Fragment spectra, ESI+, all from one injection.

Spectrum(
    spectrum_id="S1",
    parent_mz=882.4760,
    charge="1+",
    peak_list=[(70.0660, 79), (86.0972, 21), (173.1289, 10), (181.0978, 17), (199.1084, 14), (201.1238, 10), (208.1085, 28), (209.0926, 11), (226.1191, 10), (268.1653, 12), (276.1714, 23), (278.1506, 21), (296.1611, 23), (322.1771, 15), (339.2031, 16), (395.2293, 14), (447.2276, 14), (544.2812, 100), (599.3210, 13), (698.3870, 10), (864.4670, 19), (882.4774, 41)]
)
Losses from the precursor: H2O to 864.4670. Small ions: 173.1289 C8H17N2O2+. No confident formula. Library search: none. Elutes at 49 s.

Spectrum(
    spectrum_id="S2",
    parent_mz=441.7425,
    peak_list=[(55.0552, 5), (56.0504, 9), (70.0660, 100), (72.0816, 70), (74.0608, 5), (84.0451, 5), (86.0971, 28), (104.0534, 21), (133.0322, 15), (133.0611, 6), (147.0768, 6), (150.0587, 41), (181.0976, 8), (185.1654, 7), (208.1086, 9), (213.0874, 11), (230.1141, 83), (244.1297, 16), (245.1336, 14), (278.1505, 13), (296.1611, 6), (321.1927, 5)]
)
Small ions: 147.0768 C5H11N2O3+, 86.0971 C5H12N+. No confident formula. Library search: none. Elutes at 50 s.

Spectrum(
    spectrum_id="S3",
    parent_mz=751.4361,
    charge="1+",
    peak_list=[(54.9184, 5), (70.0660, 77, "C4H8N+"), (72.0818, 7, "C4H10N+"), (86.0973, 10, "C5H12N+"), (98.0608, 6, "C5H8NO+"), (99.0644, 6), (112.9248, 6), (128.0699, 6), (171.1136, 10, "C8H15N2O2+"), (197.1689, 6), (199.1088, 8, "C9H15N2O3+"), (208.1088, 11, "C10H14N3O2+"), (222.0608, 6, "C7H12NO7+"), (276.1706, 10), (316.1879, 26, "C14H26N3O5+"), (322.1785, 21, "C17H20N7+"), (333.2417, 6, "C17H29N6O+"), (339.2026, 7, "C15H31O8+"), (413.2404, 100), (578.5509, 6), (733.4235, 10), (751.4356, 13, "precursor")]
)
Ion C35H59N8O10+, likely [M+H]+ of C35H58N8O10; structure open. Elutes at 52 s.

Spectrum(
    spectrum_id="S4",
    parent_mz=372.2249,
    peak_list=[(70.0660, 67, "C4H8N+"), (73.0477, 81), (74.0472, 17), (83.0612, 7, "C4H7N2+"), (84.0816, 15, "C5H10N+"), (91.0581, 100), (92.0577, 21), (92.0614, 14), (129.1026, 14, "C6H13N2O+"), (130.0866, 16, "C6H12NO2+"), (147.1133, 23, "C6H15N2O2+"), (180.1136, 27, "C9H14N3O+ loss of C7H16N2O4"), (181.0977, 29, "C9H13N2O2+ loss of C7H17N3O3"), (208.1086, 49, "C10H14N3O2+ loss of C6H16N2O3"), (226.1183, 12), (269.9806, 6), (285.0098, 42), (286.0106, 89), (354.2143, 76, "C16H28N5O4+ loss of H2O"), (355.1984, 77, "C16H27N4O5+ loss of NH3"), (356.0715, 67), (372.2246, 17, "precursor")]
)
Ion C16H30N5O5+, likely [M+H]+ of C16H29N5O5; structure open. A better scan would help confirm this. Elutes at 69 s.
Chance of each structure for C16H29N5O5 [M+H]+: 21% Gln-Pro-Lys, NCCCCC(NC(=O)C1CCCN1C(=O)C(N)CCC(N)=O)C(=O)O; 79% not listed

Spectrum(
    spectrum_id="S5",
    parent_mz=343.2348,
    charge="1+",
    peak_list=[(70.0660, 12, "C4H8N+"), (72.0816, 5, "C4H10N+"), (84.0815, 21, "C5H10N+"), (98.9209, 2), (101.1085, 2), (116.0711, 13, "C5H10NO2+"), (129.1027, 100, "C6H13N2O+"), (177.9672, 2), (183.1497, 5, "C10H19N2O+ loss of C6H12N2O3"), (210.1600, 3), (213.8028, 2), (215.1396, 11, "C10H19N2O3+ loss of C6H12N2O"), (218.9168, 2), (228.1710, 21, "C11H22N3O2+ loss of C5H9NO2"), (229.1563, 3), (244.1296, 3), (274.2502, 2), (343.2342, 19, "precursor")]
)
Tentatively Lys-Val-Pro, CC(C)C(NC(=O)C(N)CCCCN)C(=O)N1CCCC1C(=O)O or a related isomer (C16H30N4O4, [M+H]+). Elutes at 73 s.
Chance of each structure for C16H30N4O4 [M+H]+: 69% Lys-Val-Pro, CC(C)C(NC(=O)C(N)CCCCN)C(=O)N1CCCC1C(=O)O; 31% not listed

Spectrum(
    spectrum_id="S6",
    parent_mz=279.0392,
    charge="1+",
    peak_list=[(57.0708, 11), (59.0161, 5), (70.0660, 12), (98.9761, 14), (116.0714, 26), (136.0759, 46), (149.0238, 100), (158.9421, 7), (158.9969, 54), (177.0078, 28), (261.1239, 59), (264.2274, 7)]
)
Losses from the precursor: C6H12O6 to 98.9761. Small ions: 116.0714 C5H10NO2+. No confident formula. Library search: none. Elutes at 140 s.

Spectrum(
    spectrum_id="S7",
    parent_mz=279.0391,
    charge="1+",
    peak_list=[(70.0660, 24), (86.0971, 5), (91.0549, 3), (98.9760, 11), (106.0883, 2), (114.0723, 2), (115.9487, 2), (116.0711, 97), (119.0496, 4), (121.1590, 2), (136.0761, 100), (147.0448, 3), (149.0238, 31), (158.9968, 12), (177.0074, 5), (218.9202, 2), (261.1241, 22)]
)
Losses from the precursor: C6H12O6 to 98.9760. Small ions: 116.0711 C5H10NO2+. No confident formula. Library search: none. Elutes at 193 s.

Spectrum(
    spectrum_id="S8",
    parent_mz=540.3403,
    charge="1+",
    peak_list=[(55.9346, 5), (60.0377, 6), (70.0660, 100, "C4H8N+"), (79.0485, 6), (86.0972, 23, "C5H12N+"), (126.0556, 14, "C6H8NO2+"), (137.0861, 7), (183.1498, 50, "C10H19N2O+"), (193.1144, 7), (198.9041, 7), (211.1447, 62, "C11H19N2O2+"), (271.7397, 7), (312.1921, 8, "C15H26N3O4+"), (330.2032, 12, "C15H28N3O5+"), (417.8356, 6), (427.2551, 56), (427.9893, 6), (439.0535, 8), (540.3344, 17)]
)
Tentatively CCC(C)C(N)C(=O)N1CCCC1C(=O)N1CCCC1C(=O)NC(CC(C)C)C(=O)NC(C(=O)O)C(C)O or a related isomer (C26H45N5O7, [M+H]+). Elutes at 203 s.
Chance of each structure for C26H45N5O7 [M+H]+: 28% CCC(C)C(N)C(=O)N1CCCC1C(=O)N1CCCC1C(=O)NC(CC(C)C)C(=O)NC(C(=O)O)C(C)O; 3% CCC(C)C(N)C(=O)N1CCCC1C(=O)N1CCCC1C(=O)NC(C(=O)NC(C(=O)O)C(C)O)C(C)CC (in silico); 3% CC(C)CC(N)C(=O)N1CCCC1C(=O)N1CCCC1C(=O)NC(CC(C)C)C(=O)NC(C(=O)O)C(C)O (in silico); 66% not listed

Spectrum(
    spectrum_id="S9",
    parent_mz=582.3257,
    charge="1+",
    peak_list=[(55.9732, 3), (56.0651, 4), (56.0803, 4), (70.0658, 5, "C4H8N+"), (76.0404, 4, "C2H6NO2+"), (84.0814, 7, "C5H10N+"), (85.0682, 4), (114.9691, 4), (129.1026, 100, "C6H13N2O+"), (137.9636, 4), (175.0800, 6), (181.9344, 4), (206.9575, 4), (215.0519, 4, "C4H11N2O8+"), (215.1393, 17, "C10H19N2O3+"), (240.1346, 6, "C11H18N3O3+"), (265.0640, 4), (286.1900, 5), (391.4316, 6), (467.9423, 5), (542.2582, 5), (582.3262, 45, "precursor")]
)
Ion C26H44N7O8+, likely [M+H]+ of C26H43N7O8; structure open. Elutes at 225 s.
Chance of each structure for C26H43N7O8 [M+H]+: 21% CC(C)C(NC(=O)C1CCCN1C(=O)C(CCCCN)NC(=O)C(CCC(N)=O)NC(=O)C1CCC(=O)N1)C(=O)O (in silico); 79% not listed

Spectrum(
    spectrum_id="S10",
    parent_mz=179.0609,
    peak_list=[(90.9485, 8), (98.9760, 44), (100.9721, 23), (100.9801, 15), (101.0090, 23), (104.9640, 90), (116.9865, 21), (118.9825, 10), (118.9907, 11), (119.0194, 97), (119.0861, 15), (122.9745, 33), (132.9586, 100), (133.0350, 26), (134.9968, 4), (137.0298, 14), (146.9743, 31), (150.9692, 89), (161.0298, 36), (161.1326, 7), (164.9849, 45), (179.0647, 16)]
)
Best ion formula, uncertain: C12H7N2+. May be an in-source fragment. Much of the strong signal is not assigned to this ion. Elutes at 237 s.

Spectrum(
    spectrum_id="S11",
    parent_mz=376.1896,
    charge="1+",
    peak_list=[(56.0505, 6, "C3H6N+"), (70.0660, 100, "C4H8N+"), (84.0452, 4, "C4H6NO+"), (86.0972, 17, "C5H12N+"), (116.0712, 24, "C5H10NO2+"), (125.0716, 4), (132.1022, 7, "C6H14NO2+"), (136.0760, 16, "C8H10NO+"), (181.0615, 4), (181.0974, 4, "C9H13N2O2+ loss of C7H17NO3S"), (199.0715, 4, "C8H11N2O4+ loss of C8H19NOS"), (217.1008, 4, "C9H17N2O2S+ loss of C7H13NO3"), (229.1551, 19, "C11H21N2O3+ loss of C5H9NO2S"), (233.1292, 47, "C13H17N2O2+ loss of C3H13NO3S"), (239.1399, 16, "C12H19N2O3+ loss of C4H11NO2S"), (245.0958, 4, "C10H17N2O3S+ loss of C6H13NO2"), (261.1240, 29, "C14H17N2O3+ loss of C2H13NO2S"), (267.1350, 5, "C13H19N2O4+ loss of C3H11NOS"), (279.1351, 8, "C14H19N2O4+ loss of C2H11NOS"), (312.1936, 26, "C15H26N3O4+ loss of CH4OS"), (358.1814, 12, "C16H28N3O4S+ loss of H2O"), (376.1895, 23, "precursor")]
)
Ion C16H30N3O5S+, likely [M+H]+ of C16H29N3O5S; structure open. Elutes at 242 s.

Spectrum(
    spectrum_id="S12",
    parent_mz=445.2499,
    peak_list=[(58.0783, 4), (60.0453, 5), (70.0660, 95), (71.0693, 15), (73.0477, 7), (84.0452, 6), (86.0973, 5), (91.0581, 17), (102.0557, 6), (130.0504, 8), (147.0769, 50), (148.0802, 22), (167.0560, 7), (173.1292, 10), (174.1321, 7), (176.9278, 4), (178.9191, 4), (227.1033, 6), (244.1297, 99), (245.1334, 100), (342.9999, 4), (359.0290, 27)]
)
Ion C19H34N5O7+, likely [M+H]+ of C19H33N5O7; structure open. The selected precursor is its M+1 isotope peak. Elutes at 249 s.

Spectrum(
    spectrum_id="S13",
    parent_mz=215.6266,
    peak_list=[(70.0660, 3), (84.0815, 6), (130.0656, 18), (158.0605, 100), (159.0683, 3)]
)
No confident formula. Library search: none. Elutes at 259 s.

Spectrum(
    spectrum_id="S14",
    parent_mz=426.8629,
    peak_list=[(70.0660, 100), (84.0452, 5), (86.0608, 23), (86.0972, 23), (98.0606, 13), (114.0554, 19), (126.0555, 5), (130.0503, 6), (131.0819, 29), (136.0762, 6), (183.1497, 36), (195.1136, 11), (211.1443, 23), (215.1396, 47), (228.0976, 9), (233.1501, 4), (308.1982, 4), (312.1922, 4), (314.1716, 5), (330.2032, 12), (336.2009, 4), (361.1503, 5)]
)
Small ions: 136.0762 C8H10NO+, 131.0819 C5H11N2O2+, 130.0503 C5H8NO3+, 126.0555 C6H8NO2+, 114.0554 C5H8NO2+, 98.0606 C5H8NO+, 86.0972 C5H12N+, 86.0608 C4H8NO+. No confident formula. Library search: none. Elutes at 267 s.

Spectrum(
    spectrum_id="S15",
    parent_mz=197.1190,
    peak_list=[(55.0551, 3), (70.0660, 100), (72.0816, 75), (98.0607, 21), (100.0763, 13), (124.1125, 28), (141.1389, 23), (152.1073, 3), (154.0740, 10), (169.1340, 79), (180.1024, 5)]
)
No confident formula. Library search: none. Elutes at 267 s.

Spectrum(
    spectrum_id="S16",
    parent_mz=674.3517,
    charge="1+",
    peak_list=[(70.0660, 100, "C4H8N+"), (84.9912, 6), (104.9049, 5), (120.0813, 12, "C8H10N+"), (217.1340, 31, "C13H17N2O+"), (226.1192, 11, "C10H16N3O3+"), (241.2187, 6), (244.1301, 14, "C10H18N3O4+"), (312.1654, 8), (321.3248, 6, "C19H42N2Na+"), (337.3740, 7), (403.2661, 7, "C15H36N6NaO5+"), (451.5457, 7), (527.2852, 8), (549.4249, 9), (572.7374, 8)]
)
Ion C30H49N7NaO9+, likely [M+Na]+ of C30H49N7O9; structure open. Another ion of the same compound would help confirm this. Elutes at 299 s.

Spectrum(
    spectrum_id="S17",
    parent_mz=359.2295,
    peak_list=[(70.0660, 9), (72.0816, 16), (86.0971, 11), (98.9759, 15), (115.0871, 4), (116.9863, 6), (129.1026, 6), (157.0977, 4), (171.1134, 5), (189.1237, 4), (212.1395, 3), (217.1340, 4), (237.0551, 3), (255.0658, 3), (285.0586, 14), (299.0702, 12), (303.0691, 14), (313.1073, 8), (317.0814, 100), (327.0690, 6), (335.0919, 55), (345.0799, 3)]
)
Best ion formula, uncertain: C16H31N4O5+. Another ion of the same compound would help confirm this. Much of the strong signal is not assigned to this ion. Elutes at 302 s.

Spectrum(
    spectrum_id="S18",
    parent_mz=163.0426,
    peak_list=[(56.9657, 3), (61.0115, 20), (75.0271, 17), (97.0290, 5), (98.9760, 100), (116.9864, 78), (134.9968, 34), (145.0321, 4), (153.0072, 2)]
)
Best ion formula, uncertain: C6H11O3S+. Much of the strong signal is not assigned to this ion. Elutes at 314 s.

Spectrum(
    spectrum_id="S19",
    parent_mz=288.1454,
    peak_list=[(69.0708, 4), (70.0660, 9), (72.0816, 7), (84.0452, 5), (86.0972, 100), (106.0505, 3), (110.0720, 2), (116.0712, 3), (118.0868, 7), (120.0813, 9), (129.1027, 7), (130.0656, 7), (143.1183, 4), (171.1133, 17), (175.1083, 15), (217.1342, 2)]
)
Small ions: 171.1133 C8H15N2O2+, 129.1027 C6H13N2O+, 120.0813 C8H10N+, 118.0868 C5H12NO2+, 86.0972 C5H12N+. Formula candidates: C13H22NO6+ (score 0.12, explains 42%). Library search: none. Elutes at 330 s.

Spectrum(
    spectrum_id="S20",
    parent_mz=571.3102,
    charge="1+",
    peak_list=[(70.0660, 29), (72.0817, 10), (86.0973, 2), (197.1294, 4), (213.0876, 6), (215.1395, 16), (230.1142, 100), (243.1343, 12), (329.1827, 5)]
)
No confident formula. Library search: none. Elutes at 346 s.

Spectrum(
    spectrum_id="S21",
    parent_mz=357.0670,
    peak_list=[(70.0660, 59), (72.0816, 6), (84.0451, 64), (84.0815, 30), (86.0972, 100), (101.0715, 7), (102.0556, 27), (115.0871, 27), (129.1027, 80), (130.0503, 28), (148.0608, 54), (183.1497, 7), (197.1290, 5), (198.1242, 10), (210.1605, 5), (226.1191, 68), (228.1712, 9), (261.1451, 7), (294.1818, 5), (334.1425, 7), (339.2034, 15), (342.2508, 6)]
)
Small ions: 148.0608 C5H10NO4+, 130.0503 C5H8NO3+, 129.1027 C6H13N2O+, 115.0871 C5H11N2O+, 102.0556 C4H8NO2+, 101.0715 C4H9N2O+, 86.0972 C5H12N+, 84.0815 C5H10N+, 84.0451 C4H6NO+. No confident formula. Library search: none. Elutes at 348 s.

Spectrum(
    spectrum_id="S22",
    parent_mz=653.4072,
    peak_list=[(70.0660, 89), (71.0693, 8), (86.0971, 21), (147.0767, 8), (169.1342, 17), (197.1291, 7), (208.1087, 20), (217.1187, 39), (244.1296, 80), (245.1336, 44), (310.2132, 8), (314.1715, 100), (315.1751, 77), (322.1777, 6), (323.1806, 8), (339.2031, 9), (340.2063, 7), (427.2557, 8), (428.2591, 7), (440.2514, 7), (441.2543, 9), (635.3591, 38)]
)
Small ions: 169.1342 C9H17N2O+, 147.0767 C5H11N2O3+, 86.0971 C5H12N+. No confident formula. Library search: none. Elutes at 353 s.

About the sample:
Species: Pseudomonas donghuensis
Mass spectrometer: Q Exactive
Preparation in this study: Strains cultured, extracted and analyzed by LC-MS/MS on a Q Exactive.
Sample metadata: strain: HYS
Data set: Tiny Earth JGI strains Batch 1
